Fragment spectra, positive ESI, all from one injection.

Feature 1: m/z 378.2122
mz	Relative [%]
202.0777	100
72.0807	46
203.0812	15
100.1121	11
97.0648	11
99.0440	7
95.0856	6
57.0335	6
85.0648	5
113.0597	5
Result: Best ion formula, uncertain: C17H32NO8+. Retention time: 9.8 min.
Peak formulas, by exact mass: 57.0335 = C3H5O+ | 85.0648 = C5H9O+ | 95.0856 = C7H11+ | 97.0648 = C6H9O+ | 99.0440 = C5H7O2+ | 113.0597 = C6H9O2+

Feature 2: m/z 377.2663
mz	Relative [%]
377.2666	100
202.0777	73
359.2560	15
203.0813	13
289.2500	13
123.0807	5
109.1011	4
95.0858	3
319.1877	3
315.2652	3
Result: Likely formula C21H38O4 ([M+Na]+, ion C21H38NaO4+). Retention time: 9.9 min.

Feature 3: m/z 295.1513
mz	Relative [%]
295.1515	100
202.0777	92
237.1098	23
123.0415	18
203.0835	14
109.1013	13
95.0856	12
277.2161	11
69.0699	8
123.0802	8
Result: Likely magnesium adduct ion: MgC16H24O2Na+. Retention time: 9.9 min.

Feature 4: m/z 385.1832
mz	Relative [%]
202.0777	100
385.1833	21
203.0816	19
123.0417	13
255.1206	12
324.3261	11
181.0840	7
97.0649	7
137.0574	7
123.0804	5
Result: Best ion formula, uncertain: C17H30NaO8+. Retention time: 9.9 min.

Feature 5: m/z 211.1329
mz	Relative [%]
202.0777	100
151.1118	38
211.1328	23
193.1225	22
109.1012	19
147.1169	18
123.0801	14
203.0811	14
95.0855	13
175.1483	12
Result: Likely formula C12H18O3 ([M+H]+, ion C12H19O3+). Retention time: 9.8 min.
Peak formulas, by exact mass: 95.0855 = C7H11+ | 109.1012 = C8H13+ | 147.1169 = C11H15+ (CH2O2 + H2O lost) | 151.1118 = C10H15O+ (C2H4O2 lost) | 193.1225 = C12H17O2+ (H2O lost) | 211.1328 = C12H19O3+ (precursor)

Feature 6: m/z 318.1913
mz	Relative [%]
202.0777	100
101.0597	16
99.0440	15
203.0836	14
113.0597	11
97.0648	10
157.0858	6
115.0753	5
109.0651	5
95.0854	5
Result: Best ion formula, uncertain: C15H28NO6+. This spectrum alone may not be enough to confirm it. Some main peaks are unassigned, so the spectrum may be mixed. Retention time: 9.8 min.

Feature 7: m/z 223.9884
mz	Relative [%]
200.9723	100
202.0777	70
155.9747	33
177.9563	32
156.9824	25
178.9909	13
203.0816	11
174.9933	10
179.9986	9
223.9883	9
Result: Likely metal adduct ion. Retention time: 10.1 min.

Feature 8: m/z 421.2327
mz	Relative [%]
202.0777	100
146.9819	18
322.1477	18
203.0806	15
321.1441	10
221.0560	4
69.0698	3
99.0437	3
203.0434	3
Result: The ion is C18H39NaO7P+. A better scan would help confirm this. Retention time: 10.0 min.

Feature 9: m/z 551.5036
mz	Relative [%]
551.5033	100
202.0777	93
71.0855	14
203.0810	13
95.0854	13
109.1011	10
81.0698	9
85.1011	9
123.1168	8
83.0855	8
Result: Best ion formula, uncertain: C35H67O4+. This spectrum alone may not be enough to confirm it. Retention time: 9.8 min.

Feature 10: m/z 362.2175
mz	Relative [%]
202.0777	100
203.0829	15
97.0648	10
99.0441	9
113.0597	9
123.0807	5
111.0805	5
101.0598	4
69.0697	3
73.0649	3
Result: The ion is C17H32NO7+. Another ion of the same compound would help confirm this. Some main peaks are unassigned, so the spectrum may be mixed. Retention time: 10.1 min.

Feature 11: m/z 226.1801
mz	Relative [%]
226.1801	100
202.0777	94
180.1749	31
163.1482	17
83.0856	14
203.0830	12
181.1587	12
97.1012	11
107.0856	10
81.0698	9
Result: The ion is C13H24NO2+. Retention time: 9.4 min.

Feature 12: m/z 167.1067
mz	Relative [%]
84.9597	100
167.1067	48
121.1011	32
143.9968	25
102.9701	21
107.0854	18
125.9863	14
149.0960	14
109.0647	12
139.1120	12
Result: The ion is C10H15O2+. Retention time: 9.5 min.

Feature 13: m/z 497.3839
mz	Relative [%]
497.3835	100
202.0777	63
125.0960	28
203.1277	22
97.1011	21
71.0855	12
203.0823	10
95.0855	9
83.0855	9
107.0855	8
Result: Small ions: 125.0960 C8H13O+, 107.0855 C8H11+, 97.1011 C7H13+, 95.0855 C7H11+, 83.0855 C6H11+, 71.0855 C5H11+. Formula: undetermined. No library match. Retention time: 9.5 min.

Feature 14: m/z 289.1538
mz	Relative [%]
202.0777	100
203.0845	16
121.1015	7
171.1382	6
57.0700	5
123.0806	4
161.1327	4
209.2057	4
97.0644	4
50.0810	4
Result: The ion is C12H27NaO4P+. Another ion of the same compound would help confirm this. Some main peaks are unassigned, so the spectrum may be mixed. Retention time: 9.8 min.

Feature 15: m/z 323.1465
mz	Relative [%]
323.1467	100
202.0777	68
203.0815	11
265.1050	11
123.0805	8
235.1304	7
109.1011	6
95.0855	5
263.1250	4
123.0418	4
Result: Best ion formula, uncertain: C15H24NaO6+. Retention time: 9.6 min.

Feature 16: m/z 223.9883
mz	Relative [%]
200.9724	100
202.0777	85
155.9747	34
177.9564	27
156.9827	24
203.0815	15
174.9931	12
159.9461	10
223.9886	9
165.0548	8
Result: Likely metal adduct ion. Retention time: 9.6 min.

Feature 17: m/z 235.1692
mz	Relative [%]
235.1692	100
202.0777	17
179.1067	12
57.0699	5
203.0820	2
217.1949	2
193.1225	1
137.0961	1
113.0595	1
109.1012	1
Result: Best ion formula, uncertain: C15H23O2+. Retention time: 9.8 min.

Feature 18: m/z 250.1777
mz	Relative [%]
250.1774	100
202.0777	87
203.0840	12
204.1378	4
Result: The ion is C13H25NNaO2+. Another ion of the same compound would help confirm this. Retention time: 9.4 min.

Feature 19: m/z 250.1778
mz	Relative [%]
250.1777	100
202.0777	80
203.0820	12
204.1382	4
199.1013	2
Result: The ion is C13H25NNaO2+. Another ion of the same compound would help confirm this. Retention time: 10.1 min.

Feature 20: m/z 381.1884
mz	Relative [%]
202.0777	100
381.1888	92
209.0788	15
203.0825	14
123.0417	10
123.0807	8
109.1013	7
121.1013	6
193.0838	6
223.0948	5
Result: Likely formula C18H30O7 ([M+Na]+, ion C18H30NaO7+). Retention time: 9.8 min.

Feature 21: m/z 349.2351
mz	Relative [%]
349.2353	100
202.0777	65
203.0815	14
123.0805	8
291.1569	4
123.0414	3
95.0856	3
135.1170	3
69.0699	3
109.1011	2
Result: Best ion formula, uncertain: C19H34NaO4+. Retention time: 9.6 min.

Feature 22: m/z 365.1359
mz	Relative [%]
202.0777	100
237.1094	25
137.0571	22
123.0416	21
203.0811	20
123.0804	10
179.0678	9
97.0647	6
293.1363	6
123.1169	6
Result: Small ions: 123.1169 C9H15+, 97.0647 C6H9O+. Formula: undetermined. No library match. Retention time: 10.0 min.

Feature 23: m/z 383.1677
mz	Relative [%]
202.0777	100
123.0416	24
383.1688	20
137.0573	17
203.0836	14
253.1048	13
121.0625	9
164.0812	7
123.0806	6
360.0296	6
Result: Formula candidates: C17H28NaO8+ (score 0.26, explains 96%). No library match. Retention time: 9.5 min.

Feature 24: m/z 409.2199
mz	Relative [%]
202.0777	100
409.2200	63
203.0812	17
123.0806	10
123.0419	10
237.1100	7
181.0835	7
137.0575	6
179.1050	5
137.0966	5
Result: Best ion formula, uncertain: C20H34NaO7+. A better scan would help confirm this. Retention time: 9.5 min.

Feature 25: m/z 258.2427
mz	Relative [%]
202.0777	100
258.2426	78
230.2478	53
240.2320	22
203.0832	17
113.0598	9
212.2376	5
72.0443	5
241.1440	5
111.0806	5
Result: Best ion formula, uncertain: C15H32NO2+. Retention time: 10.0 min.

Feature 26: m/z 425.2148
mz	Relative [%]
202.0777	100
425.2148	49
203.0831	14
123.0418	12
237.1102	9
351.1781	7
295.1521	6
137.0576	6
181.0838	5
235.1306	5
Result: Best ion formula, uncertain: C20H34NaO8+. This spectrum alone may not be enough to confirm it. Retention time: 9.7 min.
Peak formulas, by exact mass: 123.0418 = C5H8NaO2+ | 137.0576 = C6H10NaO2+ | 181.0838 = C8H14NaO3+ | 235.1306 = C12H20NaO3+ | 237.1102 = C11H18NaO4+ | 295.1521 = C14H24NaO5+ | 351.1781 = C17H28NaO6+ (C3H6O2 lost) | 425.2148 = C20H34NaO8+ (precursor)

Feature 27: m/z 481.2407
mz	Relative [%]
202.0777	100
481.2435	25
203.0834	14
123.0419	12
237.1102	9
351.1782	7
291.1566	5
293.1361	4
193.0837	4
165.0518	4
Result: Formula candidates: C23H38NaO9+ (score 0.59, explains 87%). The first would be C23H38O9 as [M+Na]+. Under C23H38NaO9+: peaks explained: 351.1782 C17H28NaO6+, 293.1361 C14H22NaO5+, 291.1566 C15H24NaO4+, 237.1102 C11H18NaO4+, 123.0419 C5H8NaO2+. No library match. Retention time: 9.6 min.

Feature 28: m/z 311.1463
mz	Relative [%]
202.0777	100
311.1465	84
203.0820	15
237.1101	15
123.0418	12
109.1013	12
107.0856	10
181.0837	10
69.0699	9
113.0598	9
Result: Best ion formula, uncertain: C14H24NaO6+. Retention time: 9.8 min.

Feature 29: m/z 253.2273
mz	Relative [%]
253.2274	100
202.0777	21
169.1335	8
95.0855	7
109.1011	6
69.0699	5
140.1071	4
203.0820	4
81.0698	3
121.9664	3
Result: Best ion formula, uncertain: C15H29N2O+. This spectrum alone may not be enough to confirm it. Retention time: 9.8 min.
Peak formulas, by exact mass: 69.0699 = C5H9+ | 81.0698 = C6H9+ | 95.0855 = C7H11+ | 109.1011 = C8H13+ | 140.1071 = C8H14NO+ | 169.1335 = C9H17N2O+ (C6H12 lost) | 253.2274 = C15H29N2O+ (precursor)

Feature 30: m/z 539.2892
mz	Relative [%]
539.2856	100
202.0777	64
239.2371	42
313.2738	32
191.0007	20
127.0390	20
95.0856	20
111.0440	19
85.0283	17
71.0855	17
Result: Small ions: 127.0390 C6H7O3+, 111.0440 C6H7O2+, 95.0856 C7H11+, 85.0283 C4H5O2+, 71.0855 C5H11+. Formula: undetermined. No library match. Retention time: 9.7 min.

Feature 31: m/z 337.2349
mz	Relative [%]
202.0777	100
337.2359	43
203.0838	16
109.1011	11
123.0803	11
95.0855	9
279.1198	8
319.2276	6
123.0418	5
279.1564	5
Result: Small ions: 109.1011 C8H13+, 95.0855 C7H11+. Formula: undetermined. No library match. Retention time: 9.4 min.

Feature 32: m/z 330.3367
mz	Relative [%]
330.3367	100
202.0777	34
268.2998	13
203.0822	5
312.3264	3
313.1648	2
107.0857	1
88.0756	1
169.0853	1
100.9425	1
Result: Likely formula C20H43NO2 ([M+H]+, ion C20H44NO2+). Retention time: 9.6 min.

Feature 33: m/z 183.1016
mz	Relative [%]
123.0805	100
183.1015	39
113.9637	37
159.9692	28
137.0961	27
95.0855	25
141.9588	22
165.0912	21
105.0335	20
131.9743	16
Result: Likely formula C10H14O3 ([M+H]+, ion C10H15O3+). Retention time: 9.8 min.
Peak formulas, by exact mass: 95.0855 = C7H11+ (C3H4O3 lost) | 105.0335 = C7H5O+ (C3H10O2 lost) | 137.0961 = C9H13O+ (CH2O2 lost) | 165.0912 = C10H13O2+ (H2O lost) | 183.1015 = C10H15O3+ (precursor)

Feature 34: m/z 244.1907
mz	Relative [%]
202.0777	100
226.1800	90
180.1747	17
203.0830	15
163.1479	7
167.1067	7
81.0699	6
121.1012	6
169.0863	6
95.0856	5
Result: Likely formula C13H25NO3 ([M+H]+, ion C13H26NO3+). Some main peaks are unassigned, so the spectrum may be mixed. Retention time: 10.1 min.

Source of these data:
MS platform: Orbitrap Exploris 480
Study design: An interlaboratory ring trial of LC-MS/MS on dissolved organic matter (DOM) from seawater mixed with a Synechococcus algal extract at defined proportions. The design compares sample mixes of marine DOM and algal extract, with blanks and QC mixes, to test reproducibility across laboratories.
Method: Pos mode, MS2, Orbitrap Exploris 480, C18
Run type: blank
Data set: DOM Interlab Ring Trial LCMS - Lab 26
Keywords: LCMS, DOM, Algal, Interlab
Accession: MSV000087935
